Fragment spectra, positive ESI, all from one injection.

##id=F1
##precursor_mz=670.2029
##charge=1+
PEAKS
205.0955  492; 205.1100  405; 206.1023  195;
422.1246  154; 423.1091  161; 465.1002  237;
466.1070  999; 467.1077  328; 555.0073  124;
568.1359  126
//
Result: Not annotated.

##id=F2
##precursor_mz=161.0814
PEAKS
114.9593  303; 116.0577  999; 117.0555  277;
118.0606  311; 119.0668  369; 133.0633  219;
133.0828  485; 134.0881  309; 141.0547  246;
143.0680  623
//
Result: No confident match or formula.

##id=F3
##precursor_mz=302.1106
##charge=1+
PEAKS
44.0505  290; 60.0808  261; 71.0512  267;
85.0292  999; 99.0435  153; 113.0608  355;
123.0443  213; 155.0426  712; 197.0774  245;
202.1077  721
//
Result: By mass alone: 123.0443 C7H7O2+, 60.0808 C3H10N+.

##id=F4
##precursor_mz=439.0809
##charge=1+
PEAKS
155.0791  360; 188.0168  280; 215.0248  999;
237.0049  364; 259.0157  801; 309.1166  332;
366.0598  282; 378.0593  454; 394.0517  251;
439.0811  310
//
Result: Unassigned.

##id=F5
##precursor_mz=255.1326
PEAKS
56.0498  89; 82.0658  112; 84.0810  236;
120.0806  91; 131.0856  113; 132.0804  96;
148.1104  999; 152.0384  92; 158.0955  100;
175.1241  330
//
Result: Ion C12H19N2O4+, likely [M+H]+ of C12H18N2O4; structure open.

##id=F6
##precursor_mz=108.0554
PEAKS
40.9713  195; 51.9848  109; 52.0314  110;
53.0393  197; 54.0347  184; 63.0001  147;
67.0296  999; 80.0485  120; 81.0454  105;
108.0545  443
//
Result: Best ion formula, uncertain: C5H6N3+.
Annotated peaks: 108.0545 precursor | 81.0454 C4H5N2+ (loss of HCN) | 67.0296 C3H3N2+ (loss of C2H3N) | 54.0347 C3H4N+ (loss of C2H2N2) | 53.0393 C4H5+ (loss of CHN3)

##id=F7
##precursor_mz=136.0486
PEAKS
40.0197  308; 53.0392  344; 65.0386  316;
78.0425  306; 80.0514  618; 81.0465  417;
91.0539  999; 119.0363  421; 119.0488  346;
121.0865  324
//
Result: By mass alone: 65.0386 C5H5+.

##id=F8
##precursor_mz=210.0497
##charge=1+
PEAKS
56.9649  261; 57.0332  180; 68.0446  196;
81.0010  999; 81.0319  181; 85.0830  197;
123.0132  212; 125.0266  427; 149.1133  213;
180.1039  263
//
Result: By mass alone: 57.0332 C3H5O+.

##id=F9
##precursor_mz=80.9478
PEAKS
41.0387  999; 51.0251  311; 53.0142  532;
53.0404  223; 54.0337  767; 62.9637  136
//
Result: No annotation.

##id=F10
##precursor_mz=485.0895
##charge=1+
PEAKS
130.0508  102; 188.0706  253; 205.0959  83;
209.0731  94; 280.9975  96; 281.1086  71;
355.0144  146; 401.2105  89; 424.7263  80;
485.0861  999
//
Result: No annotation.

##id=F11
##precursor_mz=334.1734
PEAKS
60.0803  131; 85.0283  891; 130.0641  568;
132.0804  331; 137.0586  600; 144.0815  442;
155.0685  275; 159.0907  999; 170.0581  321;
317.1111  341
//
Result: By mass alone: 159.0907 C10H11N2+, 132.0804 C9H10N+, 85.0283 C4H5O2+, 60.0803 C3H10N+. Commonly read as 159.0907 (tryptophan immonium), 85.0283 (the acylcarnitine marker), though other structures fit.

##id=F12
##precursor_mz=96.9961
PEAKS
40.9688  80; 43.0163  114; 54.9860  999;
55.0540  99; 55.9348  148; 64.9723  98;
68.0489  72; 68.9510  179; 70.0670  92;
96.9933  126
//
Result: Likely inorganic or metal-containing ion.

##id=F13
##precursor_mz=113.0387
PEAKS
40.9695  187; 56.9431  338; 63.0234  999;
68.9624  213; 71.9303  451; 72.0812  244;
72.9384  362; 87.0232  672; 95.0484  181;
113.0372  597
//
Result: No annotation.

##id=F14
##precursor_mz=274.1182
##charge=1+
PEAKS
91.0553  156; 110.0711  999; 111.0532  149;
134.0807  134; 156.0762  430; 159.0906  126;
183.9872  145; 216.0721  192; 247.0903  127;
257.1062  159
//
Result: [M+H]+ of C14H15N3O3; a weak lead is O=C(Cc1ccccc1)NC(Cc1cnc[nH]1)C(=O)O or something close to it.
Annotated peaks: 159.0906 C10H11N2+ | 156.0762 C6H10N3O2+ | 110.0711 C5H8N3+
Chance of each structure for C14H15N3O3 [M+H]+: O=C(Cc1ccccc1)NC(Cc1cnc[nH]1)C(=O)O (0.42) | other (0.58)

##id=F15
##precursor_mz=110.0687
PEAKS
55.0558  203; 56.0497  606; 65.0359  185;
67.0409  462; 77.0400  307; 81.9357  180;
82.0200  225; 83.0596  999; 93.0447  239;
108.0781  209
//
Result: By mass alone: 83.0596 C4H7N2+, 56.0497 C3H6N+.

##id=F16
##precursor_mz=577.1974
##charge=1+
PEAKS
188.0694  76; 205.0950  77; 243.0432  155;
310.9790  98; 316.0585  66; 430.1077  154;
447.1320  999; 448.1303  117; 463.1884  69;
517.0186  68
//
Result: Ranked ion formulas (unconfirmed): C22H33N4O14+ 0.22.

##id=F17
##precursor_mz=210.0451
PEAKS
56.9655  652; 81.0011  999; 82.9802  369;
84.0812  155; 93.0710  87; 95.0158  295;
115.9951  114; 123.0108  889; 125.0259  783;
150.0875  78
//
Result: By mass alone: 84.0812 C5H10N+. Commonly read as 84.0812 (lysine or pipecolate immonium), though other structures fit.

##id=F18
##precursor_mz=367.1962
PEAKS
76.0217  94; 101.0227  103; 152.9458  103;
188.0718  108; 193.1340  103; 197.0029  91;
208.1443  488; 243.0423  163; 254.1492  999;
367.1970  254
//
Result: By mass alone: 101.0227 C4H5O3+. Ranked ion formulas (unconfirmed): C17H27N4O5+ 0.12.

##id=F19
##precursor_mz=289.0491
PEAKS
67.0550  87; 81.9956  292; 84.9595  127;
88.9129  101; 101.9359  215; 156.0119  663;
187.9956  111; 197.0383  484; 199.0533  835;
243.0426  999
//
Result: By mass alone: 67.0550 C5H7+. Ranked ion formulas (unconfirmed): C10H13N2O6S+ 0.30.

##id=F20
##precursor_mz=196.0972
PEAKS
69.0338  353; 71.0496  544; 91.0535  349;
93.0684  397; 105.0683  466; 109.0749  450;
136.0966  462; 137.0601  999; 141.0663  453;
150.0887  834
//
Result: Best ion formula, uncertain: C10H14NO3+. This scan alone may not settle the call.

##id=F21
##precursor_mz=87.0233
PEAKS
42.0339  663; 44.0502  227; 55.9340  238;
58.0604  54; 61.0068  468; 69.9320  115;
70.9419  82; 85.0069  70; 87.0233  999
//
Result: Unassigned.

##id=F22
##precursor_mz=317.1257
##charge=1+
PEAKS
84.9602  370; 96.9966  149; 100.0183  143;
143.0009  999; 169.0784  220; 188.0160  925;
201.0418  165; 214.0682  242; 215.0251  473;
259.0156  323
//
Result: Unknown.

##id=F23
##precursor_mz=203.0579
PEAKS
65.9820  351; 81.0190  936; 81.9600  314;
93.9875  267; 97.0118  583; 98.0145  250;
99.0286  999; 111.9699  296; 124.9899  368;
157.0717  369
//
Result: Unassigned.

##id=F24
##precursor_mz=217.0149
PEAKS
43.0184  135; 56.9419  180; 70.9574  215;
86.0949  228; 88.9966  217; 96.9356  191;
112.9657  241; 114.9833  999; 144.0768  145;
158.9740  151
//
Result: Likely inorganic or metal-containing ion.

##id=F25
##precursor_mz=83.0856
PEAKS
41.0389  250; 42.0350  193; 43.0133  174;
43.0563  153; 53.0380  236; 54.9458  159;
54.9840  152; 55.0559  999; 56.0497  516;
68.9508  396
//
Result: Best ion formula, uncertain: C6H11+. The call may need more than this one scan. Much of the strong signal is not assigned to this ion.

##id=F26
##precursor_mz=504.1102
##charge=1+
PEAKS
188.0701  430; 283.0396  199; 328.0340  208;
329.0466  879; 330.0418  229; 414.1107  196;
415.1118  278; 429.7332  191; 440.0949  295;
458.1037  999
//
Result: Neutral losses: CH2O2 to 458.1037, CH2O2 + H2O to 440.0949.

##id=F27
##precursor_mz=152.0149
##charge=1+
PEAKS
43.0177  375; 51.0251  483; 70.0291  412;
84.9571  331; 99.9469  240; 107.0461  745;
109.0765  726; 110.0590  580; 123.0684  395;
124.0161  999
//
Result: No confident match or formula.

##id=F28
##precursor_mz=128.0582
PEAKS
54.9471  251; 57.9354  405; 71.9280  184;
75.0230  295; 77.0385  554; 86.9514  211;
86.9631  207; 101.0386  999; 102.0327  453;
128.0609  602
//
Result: By mass alone: 77.0385 C6H5+.

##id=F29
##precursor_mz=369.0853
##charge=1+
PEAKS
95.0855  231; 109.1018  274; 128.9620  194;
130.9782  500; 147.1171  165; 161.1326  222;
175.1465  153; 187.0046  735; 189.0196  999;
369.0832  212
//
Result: By mass alone: 161.1326 C12H17+, 147.1171 C11H15+, 109.1018 C8H13+, 95.0855 C7H11+. Ranked ion formulas (unconfirmed): C14H17N4O6S+ 0.41.

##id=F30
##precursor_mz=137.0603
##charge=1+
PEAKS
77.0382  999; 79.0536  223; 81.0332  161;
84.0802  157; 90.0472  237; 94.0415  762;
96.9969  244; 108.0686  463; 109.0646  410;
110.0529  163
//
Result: Neutral losses: CO to 109.0646. By mass alone: 109.0646 C7H9O+, 79.0536 C6H7+, 77.0382 C6H5+.

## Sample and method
Species: Homo sapiens
Mass spectrometer: 6545 Q-TOF LC/MS
Study: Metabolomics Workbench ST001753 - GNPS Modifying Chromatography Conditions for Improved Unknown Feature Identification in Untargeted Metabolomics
Tags: GNPS
